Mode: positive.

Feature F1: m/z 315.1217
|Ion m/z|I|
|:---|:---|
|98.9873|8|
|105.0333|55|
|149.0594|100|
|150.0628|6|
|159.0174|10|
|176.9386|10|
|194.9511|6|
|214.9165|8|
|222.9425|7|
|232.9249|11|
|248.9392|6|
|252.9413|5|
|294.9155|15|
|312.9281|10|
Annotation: [M+H]+ of C18H18O5, probably Diethylene glycol dibenzoate, O=C(OCCOCCOC(=O)c1ccccc1)c1ccccc1. Observed at 8 s.
Possible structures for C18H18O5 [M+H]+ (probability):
  Diethylene glycol dibenzoate, O=C(OCCOCCOC(=O)c1ccccc1)c1ccccc1 0.71
  not listed 0.29

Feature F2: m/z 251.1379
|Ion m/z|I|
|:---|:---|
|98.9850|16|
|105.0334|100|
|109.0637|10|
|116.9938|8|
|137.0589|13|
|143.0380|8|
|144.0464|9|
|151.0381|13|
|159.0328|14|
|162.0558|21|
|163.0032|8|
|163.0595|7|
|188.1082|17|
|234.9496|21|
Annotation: Likely formula C13H18N2O3 ([M+H]+, ion C13H19N2O3+). Observed at 71 s.
Possible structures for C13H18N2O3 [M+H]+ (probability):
  2-amino-6-(phenylformamido)hexanoic acid, NC(CCCCNC(=O)c1ccccc1)C(=O)O 0.10
  6-amino-2-benzamidohexanoic acid, NCCCCC(NC(=O)c1ccccc1)C(=O)O 0.07
  N-[6-(hydroxyamino)-6-oxohexyl]benzamide, O=C(CCCCCNC(=O)c1ccccc1)NO 0.04
  not listed 0.79

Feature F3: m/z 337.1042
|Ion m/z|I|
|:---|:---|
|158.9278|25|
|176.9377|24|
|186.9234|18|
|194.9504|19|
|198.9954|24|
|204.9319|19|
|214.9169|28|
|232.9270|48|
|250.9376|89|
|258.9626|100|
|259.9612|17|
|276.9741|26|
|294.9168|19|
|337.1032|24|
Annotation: Ion formula probably C18H18NaO5+. Another ion of the same compound would help confirm this. Much of the strong signal is not assigned to this ion. Observed at 2 s.

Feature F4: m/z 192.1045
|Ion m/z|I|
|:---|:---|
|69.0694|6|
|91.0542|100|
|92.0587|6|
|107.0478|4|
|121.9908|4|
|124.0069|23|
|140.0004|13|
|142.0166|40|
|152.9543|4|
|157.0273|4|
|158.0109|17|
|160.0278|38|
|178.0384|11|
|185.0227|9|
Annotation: Ion formula probably C8H18NO2S+. A better scan would help confirm this. Much of the strong signal is not assigned to this ion. Observed at 114 s.

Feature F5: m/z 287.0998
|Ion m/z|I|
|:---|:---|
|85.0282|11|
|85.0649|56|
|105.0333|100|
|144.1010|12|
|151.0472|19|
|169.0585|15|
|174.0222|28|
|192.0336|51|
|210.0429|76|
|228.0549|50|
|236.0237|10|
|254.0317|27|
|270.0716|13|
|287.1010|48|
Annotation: [M+Na]+ of C13H16N2O4, probably Phenylacetylglutamine, NC(=O)CCC(NC(=O)Cc1ccccc1)C(=O)O. Observed at 91 s.

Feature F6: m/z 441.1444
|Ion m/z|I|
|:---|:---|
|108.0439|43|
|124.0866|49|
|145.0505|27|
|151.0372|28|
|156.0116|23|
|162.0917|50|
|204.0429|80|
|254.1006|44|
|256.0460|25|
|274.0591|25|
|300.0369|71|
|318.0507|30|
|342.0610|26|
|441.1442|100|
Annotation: Ion formula probably C18H25N4O7S+. Observed at 69 s.
Possible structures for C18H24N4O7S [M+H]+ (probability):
  Cc1cc(C)nc(NS(=O)(=O)c2ccc(NC3OC(CO)C(O)C(O)C3O)cc2)n1 0.32
  not listed 0.68

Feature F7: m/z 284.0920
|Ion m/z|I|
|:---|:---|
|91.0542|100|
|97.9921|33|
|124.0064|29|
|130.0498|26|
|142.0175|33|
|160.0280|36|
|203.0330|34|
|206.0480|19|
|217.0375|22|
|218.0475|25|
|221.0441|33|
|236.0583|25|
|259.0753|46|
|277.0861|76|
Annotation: Small ions: 130.0498 C5H8NO3+, 91.0542 C7H7+. Often a marker: 91.0542 (benzyl or tropylium); isomers are possible. No confident formula. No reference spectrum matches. Observed at 107 s.

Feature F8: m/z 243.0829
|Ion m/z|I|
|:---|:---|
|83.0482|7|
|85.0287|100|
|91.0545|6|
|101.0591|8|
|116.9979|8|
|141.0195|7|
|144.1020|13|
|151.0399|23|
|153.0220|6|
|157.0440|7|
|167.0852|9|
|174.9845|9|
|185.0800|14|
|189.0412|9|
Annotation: Small ions: 91.0545 C7H7+, 85.0287 C4H5O2+. No confident formula. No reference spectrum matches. Observed at 62 s.

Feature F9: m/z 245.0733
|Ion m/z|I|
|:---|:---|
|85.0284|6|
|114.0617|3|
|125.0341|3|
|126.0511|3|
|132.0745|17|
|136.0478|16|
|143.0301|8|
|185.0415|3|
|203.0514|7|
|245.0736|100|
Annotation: Likely formula C7H14N2O6 ([M+Na]+, ion C7H14N2NaO6+). Another ion of the same compound would help confirm this. Observed at 19 s.

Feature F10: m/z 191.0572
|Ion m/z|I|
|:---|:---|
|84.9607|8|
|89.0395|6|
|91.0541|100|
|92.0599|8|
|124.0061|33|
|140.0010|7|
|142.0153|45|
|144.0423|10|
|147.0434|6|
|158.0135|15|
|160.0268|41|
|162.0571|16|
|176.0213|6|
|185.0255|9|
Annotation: Small ions: 89.0395 C7H5+. Ranked ion formulas (unconfirmed): C8H7N4O2+ (score 0.26, explains 51%). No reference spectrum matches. Observed at 104 s.

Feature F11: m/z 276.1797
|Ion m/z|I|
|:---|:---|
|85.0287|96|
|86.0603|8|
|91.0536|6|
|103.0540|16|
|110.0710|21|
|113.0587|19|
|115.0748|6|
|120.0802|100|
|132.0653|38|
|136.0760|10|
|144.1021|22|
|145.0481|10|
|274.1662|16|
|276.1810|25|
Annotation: Probably CAR 6:0;O, C13H25NO5, as [M+H]+. Observed at 45 s.

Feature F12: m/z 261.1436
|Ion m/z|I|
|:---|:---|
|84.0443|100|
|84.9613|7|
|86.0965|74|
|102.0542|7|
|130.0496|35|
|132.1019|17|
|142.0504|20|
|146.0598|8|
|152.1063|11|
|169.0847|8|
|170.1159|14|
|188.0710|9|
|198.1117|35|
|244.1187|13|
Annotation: Mass differences fit C5H7NO3 to 132.1019. [M+H]+ of C11H20N2O5; probably gamma-Glutamylleucine, CC(C)CC(NC(=O)CCC(N)C(=O)O)C(=O)O or a near isomer. Likely class: Carboxylic acids and derivatives. Observed at 56 s.
Possible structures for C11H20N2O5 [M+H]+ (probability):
  gamma-Glutamylleucine, CC(C)CC(NC(=O)CCC(N)C(=O)O)C(=O)O 0.47
  gamma-Glu-Ile, CCC(C)C(NC(=O)CCC(N)C(=O)O)C(=O)O 0.05
  CC(C)CC(NC(CCC(N)=O)C(=O)O)C(=O)O 0.04
  Glu-Leu, CC(C)CC(NC(=O)C(N)CCC(=O)O)C(=O)O 0.03
  not listed 0.41

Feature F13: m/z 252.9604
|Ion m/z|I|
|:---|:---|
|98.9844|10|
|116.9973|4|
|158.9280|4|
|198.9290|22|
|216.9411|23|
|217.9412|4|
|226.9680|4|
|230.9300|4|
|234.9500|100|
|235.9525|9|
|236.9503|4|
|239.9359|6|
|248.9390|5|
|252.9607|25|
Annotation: Reads as inorganic or metal-containing ion. Observed at 8 s.

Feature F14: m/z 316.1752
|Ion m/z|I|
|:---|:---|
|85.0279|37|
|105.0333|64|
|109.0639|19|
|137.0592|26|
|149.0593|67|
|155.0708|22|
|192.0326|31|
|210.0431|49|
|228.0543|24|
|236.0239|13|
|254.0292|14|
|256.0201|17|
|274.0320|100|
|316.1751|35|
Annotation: The ion is C15H26NO6+. A better scan would help confirm this. Observed at 90 s.

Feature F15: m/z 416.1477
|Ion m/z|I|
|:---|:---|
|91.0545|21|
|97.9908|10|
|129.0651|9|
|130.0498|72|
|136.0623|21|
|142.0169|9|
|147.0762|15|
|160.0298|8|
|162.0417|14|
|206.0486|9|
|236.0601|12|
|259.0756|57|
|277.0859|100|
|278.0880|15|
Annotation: Small ions: 130.0498 C5H8NO3+, 129.0651 C5H9N2O2+, 91.0545 C7H7+. Often a marker: 91.0545 (benzyl or tropylium); isomers are possible. Ranked ion formulas (unconfirmed): C17H26N3O7S+ (score 0.10, explains 97%). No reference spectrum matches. Observed at 109 s.

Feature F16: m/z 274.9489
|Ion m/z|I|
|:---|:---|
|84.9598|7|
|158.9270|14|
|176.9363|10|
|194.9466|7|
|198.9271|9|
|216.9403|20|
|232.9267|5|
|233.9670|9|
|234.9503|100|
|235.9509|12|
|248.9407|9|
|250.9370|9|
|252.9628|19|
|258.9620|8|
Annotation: Reads as inorganic or metal-containing ion. Observed at 6 s.

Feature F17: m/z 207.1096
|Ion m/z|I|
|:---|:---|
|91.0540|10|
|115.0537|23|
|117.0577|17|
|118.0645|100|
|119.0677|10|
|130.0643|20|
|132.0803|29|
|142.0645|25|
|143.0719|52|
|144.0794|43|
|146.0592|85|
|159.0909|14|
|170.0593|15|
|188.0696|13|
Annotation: The ion is C9H16N2NaO2+. Another ion of the same compound would help confirm this. Observed at 46 s.

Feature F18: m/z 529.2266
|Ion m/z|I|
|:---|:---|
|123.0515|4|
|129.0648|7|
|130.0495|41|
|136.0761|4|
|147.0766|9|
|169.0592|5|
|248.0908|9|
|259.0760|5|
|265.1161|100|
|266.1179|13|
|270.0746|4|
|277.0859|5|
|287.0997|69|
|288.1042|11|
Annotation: Ion formula probably C26H33N4O8+. Observed at 116 s.

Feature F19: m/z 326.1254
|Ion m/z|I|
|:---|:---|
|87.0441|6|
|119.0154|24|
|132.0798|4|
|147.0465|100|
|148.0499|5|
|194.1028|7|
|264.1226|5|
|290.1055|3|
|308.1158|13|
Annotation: Mass differences fit H2O to 308.1158. Likely formula C12H23NO7S ([M+H]+, ion C12H24NO7S+). Observed at 25 s.

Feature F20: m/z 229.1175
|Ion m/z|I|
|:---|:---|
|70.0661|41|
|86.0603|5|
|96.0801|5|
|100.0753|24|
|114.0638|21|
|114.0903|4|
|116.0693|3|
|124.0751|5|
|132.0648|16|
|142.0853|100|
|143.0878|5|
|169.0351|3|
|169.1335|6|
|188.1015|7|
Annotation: Mass differences fit C5H7NO3 to 100.0753. Likely formula C10H16N2O4 ([M+H]+, ion C10H17N2O4+). Likely class: Carboxylic acids and derivatives. Observed at 21 s.

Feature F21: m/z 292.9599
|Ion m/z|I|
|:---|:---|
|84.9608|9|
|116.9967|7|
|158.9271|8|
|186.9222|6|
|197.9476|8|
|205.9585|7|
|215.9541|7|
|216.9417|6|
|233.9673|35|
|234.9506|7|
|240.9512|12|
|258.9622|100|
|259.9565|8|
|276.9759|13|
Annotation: Reads as inorganic or metal-containing ion. Observed at 9 s.

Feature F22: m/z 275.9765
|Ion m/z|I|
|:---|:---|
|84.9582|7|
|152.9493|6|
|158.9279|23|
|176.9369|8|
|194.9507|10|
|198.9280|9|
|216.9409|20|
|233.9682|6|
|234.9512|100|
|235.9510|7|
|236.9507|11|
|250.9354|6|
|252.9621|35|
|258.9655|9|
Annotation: Reads as inorganic or metal-containing ion. Observed at 13 s.

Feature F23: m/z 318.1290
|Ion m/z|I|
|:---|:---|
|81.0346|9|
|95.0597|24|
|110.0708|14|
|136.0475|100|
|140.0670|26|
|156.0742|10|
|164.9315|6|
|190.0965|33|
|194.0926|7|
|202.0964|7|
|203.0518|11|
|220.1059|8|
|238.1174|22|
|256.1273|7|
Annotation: Ion formula probably C12H20N3O7+. This spectrum alone may not be enough to confirm it. Observed at 15 s.
Possible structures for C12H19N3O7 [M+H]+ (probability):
  N-(1-Deoxy-1-fructosyl)histidine, O=C(O)C(Cc1c[nH]cn1)NCC1(O)OC(CO)C(O)C1O 0.12
  <small>D</small>-Fructose-<small>L</small>-histidine, O=C(O)C(Cc1cnc[nH]1)NCC(=O)C(O)C(O)C(O)CO 0.11
  not listed 0.77

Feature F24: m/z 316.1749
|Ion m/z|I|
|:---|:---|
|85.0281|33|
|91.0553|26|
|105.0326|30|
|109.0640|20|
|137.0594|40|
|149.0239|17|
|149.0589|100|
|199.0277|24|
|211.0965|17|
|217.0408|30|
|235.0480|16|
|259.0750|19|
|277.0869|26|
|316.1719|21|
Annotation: The ion is C15H26NO6+. A better scan would help confirm this. Observed at 121 s.

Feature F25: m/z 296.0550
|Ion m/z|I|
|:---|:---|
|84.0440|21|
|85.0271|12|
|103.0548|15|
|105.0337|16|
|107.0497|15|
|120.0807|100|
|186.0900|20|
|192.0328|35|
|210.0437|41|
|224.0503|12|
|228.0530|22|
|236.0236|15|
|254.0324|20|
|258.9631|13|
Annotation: Probably not a sample metabolite as such: calcium adduct ion, CaC10H14N3O5+. Observed at 83 s.

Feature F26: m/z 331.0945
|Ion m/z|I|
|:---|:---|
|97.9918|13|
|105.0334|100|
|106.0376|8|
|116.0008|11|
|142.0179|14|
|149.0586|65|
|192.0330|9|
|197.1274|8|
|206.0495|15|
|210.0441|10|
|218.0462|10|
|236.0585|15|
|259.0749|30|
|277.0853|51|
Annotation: Probably not a sample metabolite as such: calcium adduct ion, CaC12H21NO7+. Observed at 96 s.

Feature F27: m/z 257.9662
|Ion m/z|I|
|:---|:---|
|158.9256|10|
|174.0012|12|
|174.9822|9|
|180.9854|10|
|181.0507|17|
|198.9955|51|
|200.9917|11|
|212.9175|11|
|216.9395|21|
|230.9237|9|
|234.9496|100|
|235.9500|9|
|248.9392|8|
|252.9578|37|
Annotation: Reads as inorganic or metal-containing ion. Observed at 11 s.

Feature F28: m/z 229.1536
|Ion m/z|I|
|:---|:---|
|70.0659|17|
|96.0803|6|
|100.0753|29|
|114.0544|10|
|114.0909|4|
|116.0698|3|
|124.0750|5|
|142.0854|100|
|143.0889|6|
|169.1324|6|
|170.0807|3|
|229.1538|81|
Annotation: Tentatively Tmap, CC(C(=O)N1CCCC1C(=O)[O-])[N+](C)(C)C (C11H21N2O3, [M]+). Observed at 25 s.
Possible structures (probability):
  Tmap, CC(C(=O)N1CCCC1C(=O)[O-])[N+](C)(C)C as [M]+ 0.66
  C[N+](C)(C)CCC(=O)N1CCCC1C(=O)O as [M]+ (in silico) 0.03
  not listed 0.31

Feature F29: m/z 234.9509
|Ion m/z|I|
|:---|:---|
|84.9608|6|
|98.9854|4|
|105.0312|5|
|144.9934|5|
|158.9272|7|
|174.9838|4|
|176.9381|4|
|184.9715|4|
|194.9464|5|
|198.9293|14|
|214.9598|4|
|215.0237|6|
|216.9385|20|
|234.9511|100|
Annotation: Reads as inorganic or metal-containing ion. Observed at 4 s.

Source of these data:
Sample origin: Homo sapiens
Acquired on: impact
Study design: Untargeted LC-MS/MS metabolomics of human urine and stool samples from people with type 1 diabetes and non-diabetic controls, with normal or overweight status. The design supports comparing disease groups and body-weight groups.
Clinical group: type 1 diabetes
Material: Urine
Method: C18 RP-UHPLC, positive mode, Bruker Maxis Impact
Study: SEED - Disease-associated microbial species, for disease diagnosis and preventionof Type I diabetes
